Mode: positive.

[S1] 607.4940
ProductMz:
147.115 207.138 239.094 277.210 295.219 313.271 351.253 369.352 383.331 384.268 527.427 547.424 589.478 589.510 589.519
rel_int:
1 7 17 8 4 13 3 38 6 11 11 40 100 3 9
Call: Composition C37H67O6+; not identified further. This scan alone may not settle the call. Eluted at 6.1 min.

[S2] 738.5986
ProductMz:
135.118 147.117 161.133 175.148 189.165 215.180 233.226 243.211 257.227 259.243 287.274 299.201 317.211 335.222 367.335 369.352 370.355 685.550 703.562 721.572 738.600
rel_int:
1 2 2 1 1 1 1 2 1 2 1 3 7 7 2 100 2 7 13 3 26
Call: Peaks explained: 703.562 C47H75O4+, 369.352 C27H45+, 335.222 C20H31O4+, 317.211 C20H29O3+. [M+NH4]+ of C47H76O5; a weak lead is CCCCCC(O)C=CC1C(O)CC(=O)C1CC=CCCCC(=O)OC1CCC2(C)C(=CCC3C2CCC2(C)C(C(C)CCCC(C)C)CCC32)C1 or something close to it. Class: Steroids and steroid derivatives. Confidence 0.51. Eluted at 7.5 min.
Possible structures for C47H76O5 [M+NH4]+ (probability): CCCCCC(O)C=CC1C(O)CC(=O)C1CC=CCCCC(=O)OC1CCC2(C)C(=CCC3C2CCC2(C)C(C(C)CCCC(C)C)CCC32)C1: 30% | other: 70%

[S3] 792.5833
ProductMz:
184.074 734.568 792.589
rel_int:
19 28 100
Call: Likely formula C46H82NO7P ([M+H]+, ion C46H83NO7P+). Confidence 0.77. Eluted at 6.6 min.

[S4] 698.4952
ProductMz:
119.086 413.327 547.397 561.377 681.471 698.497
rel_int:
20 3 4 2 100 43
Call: Main product ions: 681.471 C42H65O7+, 119.086 C9H11+. Best ion formula, uncertain: C42H68NO7+. Confidence 0.58. Eluted at 6.2 min.
Possible structures for C42H64O7 [M+NH4]+ (probability): CCCCCCCCCCCCCCCCCC(=O)OCC(O)C1OC(c2ccc(C)c(C)c2)OC2COC(c3ccc(C)c(C)c3)OC21: 14% | other: 86%

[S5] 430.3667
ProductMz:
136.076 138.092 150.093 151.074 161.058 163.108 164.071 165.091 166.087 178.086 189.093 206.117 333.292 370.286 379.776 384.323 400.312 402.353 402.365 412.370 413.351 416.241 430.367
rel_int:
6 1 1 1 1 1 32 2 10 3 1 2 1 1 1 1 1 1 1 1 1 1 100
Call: Main product ions: 178.086 C10H12NO2+, 166.087 C9H12NO2+, 164.071 C9H10NO2+, 136.076 C8H10NO+. Best ion formula, uncertain: C28H48NO2+. Confidence 0.84. Eluted at 6.2 min.

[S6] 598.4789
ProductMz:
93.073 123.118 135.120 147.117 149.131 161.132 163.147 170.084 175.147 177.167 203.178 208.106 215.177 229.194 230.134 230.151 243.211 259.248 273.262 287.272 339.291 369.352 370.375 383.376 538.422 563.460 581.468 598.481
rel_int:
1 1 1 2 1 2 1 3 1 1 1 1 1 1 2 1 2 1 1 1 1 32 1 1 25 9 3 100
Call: Main product ions: 538.422 C35H56NO3+, 369.352 C27H45+. Likely formula C38H63NO4 ([M+H]+, ion C38H64NO4+). Class: Steroids and steroid derivatives. Confidence 0.81. Eluted at 6.5 min.

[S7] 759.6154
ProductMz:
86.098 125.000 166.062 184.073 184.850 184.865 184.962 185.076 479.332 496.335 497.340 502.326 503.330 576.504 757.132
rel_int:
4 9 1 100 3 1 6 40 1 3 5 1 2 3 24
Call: Best ion formula, uncertain: C42H85N3O6P+. The selected precursor is its M+1 isotope peak. Confidence 0.53. Eluted at 6.3 min.

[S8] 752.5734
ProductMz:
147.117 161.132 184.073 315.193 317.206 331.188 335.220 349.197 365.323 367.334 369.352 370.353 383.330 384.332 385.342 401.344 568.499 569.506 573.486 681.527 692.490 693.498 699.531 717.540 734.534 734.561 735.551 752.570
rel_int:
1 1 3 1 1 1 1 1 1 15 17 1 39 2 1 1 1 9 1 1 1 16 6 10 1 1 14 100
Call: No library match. No confident formula. Losses from the precursor: NH3 to 735.551, H2O + NH3 to 717.540. Eluted at 6.0 min.

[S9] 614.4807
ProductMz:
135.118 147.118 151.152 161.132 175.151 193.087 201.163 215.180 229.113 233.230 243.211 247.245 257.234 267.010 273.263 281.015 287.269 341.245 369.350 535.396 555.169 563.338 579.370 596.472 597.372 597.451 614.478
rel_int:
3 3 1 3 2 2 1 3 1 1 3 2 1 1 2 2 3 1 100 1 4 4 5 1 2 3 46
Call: Best ion formula, uncertain: C38H64NO5+. This scan alone may not settle the call. Confidence 0.85. Eluted at 6.0 min.

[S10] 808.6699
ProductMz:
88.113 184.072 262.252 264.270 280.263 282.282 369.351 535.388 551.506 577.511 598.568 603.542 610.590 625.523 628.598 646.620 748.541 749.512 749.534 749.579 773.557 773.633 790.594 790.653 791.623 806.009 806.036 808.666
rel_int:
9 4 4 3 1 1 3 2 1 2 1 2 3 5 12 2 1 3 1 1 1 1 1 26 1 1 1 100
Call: Best ion formula, uncertain: C48H90NO8+. This scan alone may not settle the call. Confidence 0.75. Eluted at 7.6 min.

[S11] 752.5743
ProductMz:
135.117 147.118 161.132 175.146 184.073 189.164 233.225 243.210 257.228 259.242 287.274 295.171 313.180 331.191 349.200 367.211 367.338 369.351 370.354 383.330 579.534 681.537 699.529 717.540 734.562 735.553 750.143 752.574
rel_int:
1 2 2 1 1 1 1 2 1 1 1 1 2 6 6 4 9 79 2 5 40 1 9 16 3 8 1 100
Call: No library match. Tentative formulas, best first: C42H78N3O8+ (score 0.37, explains 94%). Losses from the precursor: H2O + NH3 to 717.540. Eluted at 6.5 min.

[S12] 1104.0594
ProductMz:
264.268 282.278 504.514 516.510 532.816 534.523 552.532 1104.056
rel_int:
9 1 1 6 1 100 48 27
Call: Best ion formula, uncertain: C70H139N2O6+. Some main peaks are unassigned, so the spectrum may be mixed. Eluted at 7.2 min.

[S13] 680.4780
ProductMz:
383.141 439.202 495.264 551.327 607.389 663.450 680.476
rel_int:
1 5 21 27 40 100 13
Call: Assigned ions: 663.450 C42H64O4P+, 607.389 C38H56O4P+, 551.327 C34H48O4P+, 495.264 C30H40O4P+. [M+NH4]+ of C42H63O4P; probably Tris(2,4-di-tert-butylphenyl)phosphate, CC(C)(C)c1ccc(OP(=O)(Oc2ccc(C(C)(C)C)cc2C(C)(C)C)Oc2ccc(C(C)(C)C)cc2C(C)(C)C)c(C(C)(C)C)c1 or a near isomer. Class: Organic phosphoric acids and derivatives. Confidence 0.78. Eluted at 7.6 min.
Possible structures for C42H63O4P [M+NH4]+ (probability): Tris(2,4-di-tert-butylphenyl)phosphate, CC(C)(C)c1ccc(OP(=O)(Oc2ccc(C(C)(C)C)cc2C(C)(C)C)Oc2ccc(C(C)(C)C)cc2C(C)(C)C)c(C(C)(C)C)c1: 36% | tris(3,5-ditert-butylphenyl) phosphate, CC(C)(C)c1cc(OP(=O)(Oc2cc(C(C)(C)C)cc(C(C)(C)C)c2)Oc2cc(C(C)(C)C)cc(C(C)(C)C)c2)cc(C(C)(C)C)c1: 4% | other: 60%

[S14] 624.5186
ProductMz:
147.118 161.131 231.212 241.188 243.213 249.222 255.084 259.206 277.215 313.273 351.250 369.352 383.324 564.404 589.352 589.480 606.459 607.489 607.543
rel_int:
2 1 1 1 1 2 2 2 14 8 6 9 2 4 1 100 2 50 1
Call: Best ion formula, uncertain: C37H70NO6+. Another ion of the same compound would help confirm this. Confidence 0.82. Eluted at 6.1 min.

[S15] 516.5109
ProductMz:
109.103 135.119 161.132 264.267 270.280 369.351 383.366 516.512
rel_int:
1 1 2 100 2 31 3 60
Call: Best ion formula, uncertain: C35H66NO+. Confidence 0.62. Eluted at 7.2 min.

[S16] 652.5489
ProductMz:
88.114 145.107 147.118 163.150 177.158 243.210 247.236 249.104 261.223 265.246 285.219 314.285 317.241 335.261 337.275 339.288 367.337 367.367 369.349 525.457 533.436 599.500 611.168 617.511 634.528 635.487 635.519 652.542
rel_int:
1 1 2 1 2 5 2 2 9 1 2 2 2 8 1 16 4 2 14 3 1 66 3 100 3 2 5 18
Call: Assigned ions: 617.511 C39H69O5+, 599.500 C39H67O4+. Best ion formula, uncertain: C39H74NO6+. Eluted at 6.1 min.

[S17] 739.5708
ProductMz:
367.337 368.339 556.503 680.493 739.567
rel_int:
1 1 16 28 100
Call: Best ion formula, uncertain: C40H81N2NaO6P+. Eluted at 6.2 min.

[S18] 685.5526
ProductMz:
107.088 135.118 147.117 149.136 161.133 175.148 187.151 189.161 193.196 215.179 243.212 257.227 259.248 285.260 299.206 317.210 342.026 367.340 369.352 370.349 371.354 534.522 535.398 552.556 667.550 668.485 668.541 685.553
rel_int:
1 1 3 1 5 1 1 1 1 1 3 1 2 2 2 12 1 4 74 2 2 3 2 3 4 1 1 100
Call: Assigned ions: 667.550 C47H71O2+, 369.352 C27H45+, 317.210 C20H29O3+, 161.133 C12H17+. Best ion formula, uncertain: C47H73O3+. Confidence 0.57. Eluted at 7.1 min.
Possible structures (probability): CCCCCC(O)C=CC1C(=O)C=CC1CC=CCCCC(=O)OC1CCC2(C)C(=CCC3C2CCC2(C)C(C(C)CCCC(C)C)CCC32)C1 as [M+H-H2O]+: 12% | CCCCCC=CC=C1C(=O)C=CC1CC=CCCCC(=O)OC1CCC2(C)C(=CCC3C2CCC2(C)C(C(C)CCCC(C)C)CCC32)C1 as [M+H]+ (in silico): 5% | CCCCCC(O)C=CC1C(O)CC(=O)C1CC=CCCCC(=O)OC1CCC2(C)C(=CCC3C2CCC2(C)C(C(C)CCCC(C)C)CCC32)C1 as [M+H-2H2O]+: 5% | other: 78%

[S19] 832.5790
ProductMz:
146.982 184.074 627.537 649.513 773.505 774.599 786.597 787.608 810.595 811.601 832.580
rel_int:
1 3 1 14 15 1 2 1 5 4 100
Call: Likely formula C46H84NO8P ([M+Na]+, ion C46H84NNaO8P+). Class: Glycerophospholipids. This scan alone may not settle the call. Confidence 0.75. Eluted at 6.9 min.

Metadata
Species: Rattus norvegicus
Material: plasma
Feeding state: Fast
Treatment: caloric restriction 40%
Time: 52 weeks of diet
Method: reversed phase LC-QTOF
Genotype: low capacity runner
Data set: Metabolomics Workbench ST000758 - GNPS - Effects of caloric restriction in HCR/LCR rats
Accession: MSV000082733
